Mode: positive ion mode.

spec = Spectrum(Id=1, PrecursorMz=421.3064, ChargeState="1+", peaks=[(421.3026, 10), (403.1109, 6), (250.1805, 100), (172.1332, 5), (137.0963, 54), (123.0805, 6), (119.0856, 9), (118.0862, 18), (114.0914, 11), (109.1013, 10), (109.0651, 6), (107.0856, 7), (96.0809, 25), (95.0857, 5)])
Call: Tentative formulas, best first: C24H41N2O4+ 0.81. Top candidate: [M+H]+ of C24H40N2O4. If C24H41N2O4+: fragments: 250.1805 C15H24NO2+, 172.1332 C9H18NO2+, 137.0963 C9H13O+, 123.0805 C8H11O+, 119.0856 C9H11+, 118.0862 C5H12NO2+, 114.0914 C6H12NO+, 109.1013 C8H13+, 109.0651 C7H9O+, 107.0856 C8H11+, 96.0809 C6H10N+, 95.0857 C7H11+. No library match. RT = 551 s

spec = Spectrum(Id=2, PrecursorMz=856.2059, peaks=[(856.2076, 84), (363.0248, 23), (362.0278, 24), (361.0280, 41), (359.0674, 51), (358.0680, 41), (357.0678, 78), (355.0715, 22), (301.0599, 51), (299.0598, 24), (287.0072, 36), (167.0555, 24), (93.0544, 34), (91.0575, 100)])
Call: By mass alone: 93.0544 C3H9O3+. Formula: undetermined. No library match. RT = 718 s

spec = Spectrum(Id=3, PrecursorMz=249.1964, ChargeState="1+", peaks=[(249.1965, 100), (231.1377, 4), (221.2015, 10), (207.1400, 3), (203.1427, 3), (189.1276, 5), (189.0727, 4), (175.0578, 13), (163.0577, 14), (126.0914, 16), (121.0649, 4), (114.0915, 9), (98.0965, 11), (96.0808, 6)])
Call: Tentative composition C15H25N2O+. Confidence 0.51. RT = 537 s.
Peaks:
96.0808 = C6H10N+ (loss of C9H15NO)
98.0965 = C6H12N+ (loss of C9H13NO)
114.0915 = C6H12NO+ (loss of C9H13N)
121.0649 = C8H9O+ (loss of C7H16N2)
126.0914 = C7H12NO+ (loss of C8H13N)
189.1276 = C13H17O+ (loss of C2H8N2)
203.1427 = C14H19O+ (loss of CH6N2)
221.2015 = C14H25N2+ (loss of CO)
249.1965 = precursor

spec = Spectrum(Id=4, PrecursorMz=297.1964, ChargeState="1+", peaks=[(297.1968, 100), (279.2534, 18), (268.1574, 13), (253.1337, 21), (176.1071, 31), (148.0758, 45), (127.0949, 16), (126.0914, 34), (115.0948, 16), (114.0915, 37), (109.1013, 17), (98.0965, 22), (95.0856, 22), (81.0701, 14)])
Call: C19H25N2O+; most likely C19H24N2O as [M+H]+. No structure assigned. A better scan would help confirm this. Confidence 0.90. RT = 598 s.
Peaks:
81.0701 = C6H9+
95.0856 = C7H11+
98.0965 = C6H12N+ (loss of C13H13NO)
109.1013 = C8H13+ (loss of C11H12N2O)
114.0915 = C6H12NO+ (loss of C13H13N)
126.0914 = C7H12NO+ (loss of C12H13N)
148.0758 = C9H10NO+ (loss of C10H15N)
176.1071 = C11H14NO+ (loss of C8H11N)
253.1337 = C16H17N2O+ (loss of C3H8)
268.1574 = C17H20N2O+•
297.1968 = precursor
Ranked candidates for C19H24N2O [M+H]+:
[4-(diethylamino)phenyl]-[4-(ethylamino)phenyl]methanone, CCNc1ccc(C(=O)c2ccc(N(CC)CC)cc2)cc1: 0.35
something else: 0.65

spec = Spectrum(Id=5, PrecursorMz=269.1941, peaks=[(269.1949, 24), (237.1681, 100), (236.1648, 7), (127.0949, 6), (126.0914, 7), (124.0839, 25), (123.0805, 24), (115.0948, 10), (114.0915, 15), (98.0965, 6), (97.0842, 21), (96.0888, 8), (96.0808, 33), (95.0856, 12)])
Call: Composition C15H26NO3+; not identified further. The selected precursor is its M+1 isotope peak. RT = 540 s

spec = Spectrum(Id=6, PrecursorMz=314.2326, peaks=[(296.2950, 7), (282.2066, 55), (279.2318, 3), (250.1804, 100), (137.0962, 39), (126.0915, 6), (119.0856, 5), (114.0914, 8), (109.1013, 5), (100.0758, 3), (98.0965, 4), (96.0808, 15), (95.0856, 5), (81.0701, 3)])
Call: Tentative composition C17H32NO4+. Confidence 0.80. RT = 579 s.
Peaks:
95.0856 = C7H11+
96.0808 = C6H10N+
98.0965 = C6H12N+
109.1013 = C8H13+
114.0914 = C6H12NO+
119.0856 = C9H11+ (loss of C8H21NO4)
126.0915 = C7H12NO+ (loss of C10H20O3)
137.0962 = C9H13O+ (loss of C8H19NO3)
250.1804 = C15H24NO2+ (loss of C2H8O2)
282.2066 = C16H28NO3+ (loss of CH4O)

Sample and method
Source given for the study: environmental samples
MS platform: Q Exactive
Study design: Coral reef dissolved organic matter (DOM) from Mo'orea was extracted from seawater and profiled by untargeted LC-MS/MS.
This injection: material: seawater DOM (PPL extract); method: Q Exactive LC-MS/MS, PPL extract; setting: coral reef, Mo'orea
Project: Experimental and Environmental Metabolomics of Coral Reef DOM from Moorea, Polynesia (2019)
